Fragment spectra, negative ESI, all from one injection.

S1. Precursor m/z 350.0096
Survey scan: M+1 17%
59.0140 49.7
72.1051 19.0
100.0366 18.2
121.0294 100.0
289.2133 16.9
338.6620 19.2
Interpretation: Tentative formulas, best first: C16H7F3NO3S- (score 0.24, explains 50%). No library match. Observed at 1498 s. Energy setting: 30.

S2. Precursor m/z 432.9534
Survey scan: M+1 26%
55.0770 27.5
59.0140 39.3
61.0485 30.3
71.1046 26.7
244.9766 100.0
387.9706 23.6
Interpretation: Reads as inorganic or metal-containing ion. A better scan would help confirm this. Estimated probability 0.78. Observed at 1496 s. Energy setting: 30.

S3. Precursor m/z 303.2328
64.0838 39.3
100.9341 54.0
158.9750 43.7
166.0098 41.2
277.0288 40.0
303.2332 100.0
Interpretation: The ion is C20H31O2-. A better scan would help confirm this. Some main peaks are unassigned, so the spectrum may be mixed. The spectrum may be mixed. Observed at 1497 s. Energy setting: 30.

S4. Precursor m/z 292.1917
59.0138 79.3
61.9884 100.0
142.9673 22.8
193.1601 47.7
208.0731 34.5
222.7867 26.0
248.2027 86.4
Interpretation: Best ion formula, uncertain: C17H26NO3-. Another ion of the same compound would help confirm this. Estimated probability 0.70. The spectrum may be mixed. Observed at 1498 s. Energy setting: 30.
Fragment ions: 248.2027 = C16H26NO-; 193.1601 = C13H21O-; 59.0138 = C2H3O2-

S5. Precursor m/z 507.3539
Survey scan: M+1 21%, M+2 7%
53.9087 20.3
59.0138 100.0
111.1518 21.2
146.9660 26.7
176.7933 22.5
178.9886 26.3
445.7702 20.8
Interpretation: Tentative formulas, best first: C26H51O9- (score 0.20, explains 26%). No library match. Observed at 1496 s. Energy setting: 30.

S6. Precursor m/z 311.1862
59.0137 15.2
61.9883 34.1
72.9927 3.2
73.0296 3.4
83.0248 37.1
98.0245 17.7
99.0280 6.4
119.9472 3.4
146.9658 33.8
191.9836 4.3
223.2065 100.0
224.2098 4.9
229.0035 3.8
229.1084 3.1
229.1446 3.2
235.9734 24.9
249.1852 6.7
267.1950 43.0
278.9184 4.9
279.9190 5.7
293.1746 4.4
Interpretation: Best ion formula, uncertain: C17H27O5-. The spectrum may be mixed. Observed at 1500 s. Energy setting: 30.

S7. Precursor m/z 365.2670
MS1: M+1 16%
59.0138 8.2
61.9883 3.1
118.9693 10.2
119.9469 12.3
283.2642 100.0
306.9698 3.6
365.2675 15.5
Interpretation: Best ion formula, uncertain: C20H38NaO4-. Another ion of the same compound would help confirm this. Estimated probability 0.76. Observed at 1496 s. Energy setting: 30.
Fragment ions: 365.2675 = C20H38NaO4- precursor; 283.2642 = C18H35O2-; 59.0138 = C2H3O2-

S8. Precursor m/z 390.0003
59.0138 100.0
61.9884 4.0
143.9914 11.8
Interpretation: Likely salt cluster ion: C8H12NO11Na4-. Estimated probability 0.97. The spectrum may be mixed. Observed at 1496 s. Energy setting: 30.

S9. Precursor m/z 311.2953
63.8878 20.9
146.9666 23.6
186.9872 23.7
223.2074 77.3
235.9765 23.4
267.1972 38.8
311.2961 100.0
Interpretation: The ion is C20H39O2-. The spectrum may be mixed. Observed at 1497 s. Energy setting: 30.

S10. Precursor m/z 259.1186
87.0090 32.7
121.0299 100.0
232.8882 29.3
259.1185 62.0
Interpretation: Best ion formula, uncertain: C12H19O6-. Estimated probability 0.90. The spectrum may be mixed. Observed at 1497 s. Energy setting: 30.
Fragment ions: 259.1185 = C12H19O6- precursor; 121.0299 = C7H5O2-; 87.0090 = C3H3O3-

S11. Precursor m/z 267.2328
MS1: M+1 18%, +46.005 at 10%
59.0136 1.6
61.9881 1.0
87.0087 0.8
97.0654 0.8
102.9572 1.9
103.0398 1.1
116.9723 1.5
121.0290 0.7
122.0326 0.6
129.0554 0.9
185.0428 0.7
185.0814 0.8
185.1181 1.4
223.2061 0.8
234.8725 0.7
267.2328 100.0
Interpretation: Best ion formula, uncertain: C17H31O2-. Observed at 1498 s. Energy setting: 30.

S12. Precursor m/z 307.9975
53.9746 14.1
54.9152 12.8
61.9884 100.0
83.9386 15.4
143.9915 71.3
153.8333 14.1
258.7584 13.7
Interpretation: Likely salt cluster ion: C6H9NO9Na3-. A better scan would help confirm this. Estimated probability 0.94. Observed at 1498 s. Energy setting: 30.

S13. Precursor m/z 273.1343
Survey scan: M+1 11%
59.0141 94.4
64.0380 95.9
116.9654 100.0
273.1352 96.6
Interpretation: Best ion formula, uncertain: C13H21O6-. A better scan would help confirm this. Some main peaks are unassigned, so the spectrum may be mixed. Observed at 1497 s. Energy setting: 30.

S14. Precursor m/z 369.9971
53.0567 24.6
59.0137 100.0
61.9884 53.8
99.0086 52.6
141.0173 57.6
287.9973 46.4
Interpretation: Likely magnesium adduct ion: MgC16H9NO6Cl-. Estimated probability 0.51. The spectrum may be mixed. Observed at 1496 s. Energy setting: 30.

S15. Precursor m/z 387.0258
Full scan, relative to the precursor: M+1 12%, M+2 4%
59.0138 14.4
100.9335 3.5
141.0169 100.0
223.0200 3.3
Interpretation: Likely salt cluster ion: C10H15O10Na4-. Estimated probability 0.89. Observed at 1497 s. Energy setting: 30.

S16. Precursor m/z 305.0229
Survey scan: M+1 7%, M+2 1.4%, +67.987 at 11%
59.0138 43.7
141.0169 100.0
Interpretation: Likely salt cluster ion: C8H12O8Na3-. Estimated probability 0.97. Observed at 1496 s. Energy setting: 30.

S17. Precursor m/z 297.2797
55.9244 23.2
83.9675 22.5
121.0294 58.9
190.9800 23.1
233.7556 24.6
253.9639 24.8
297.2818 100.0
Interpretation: Best ion formula, uncertain: C19H37O2-. The spectrum may be mixed. Observed at 1497 s. Energy setting: 30.

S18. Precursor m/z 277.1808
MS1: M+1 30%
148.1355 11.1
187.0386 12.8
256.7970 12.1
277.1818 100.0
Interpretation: The ion is C17H25O3-. A better scan would help confirm this. Observed at 1496 s. Energy setting: 30.

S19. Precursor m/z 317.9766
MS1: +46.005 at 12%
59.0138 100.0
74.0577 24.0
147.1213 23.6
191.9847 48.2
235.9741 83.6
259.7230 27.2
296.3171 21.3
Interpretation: Likely salt cluster ion: C6H11NO8PNaK-. A better scan would help confirm this. Estimated probability 0.93. Observed at 1498 s. Energy setting: 30.

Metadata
MS platform: Thermo Orbitrap ID-X Tribrid
Method: negative mode lipidomics, C18
Run type: pooled QC
Sample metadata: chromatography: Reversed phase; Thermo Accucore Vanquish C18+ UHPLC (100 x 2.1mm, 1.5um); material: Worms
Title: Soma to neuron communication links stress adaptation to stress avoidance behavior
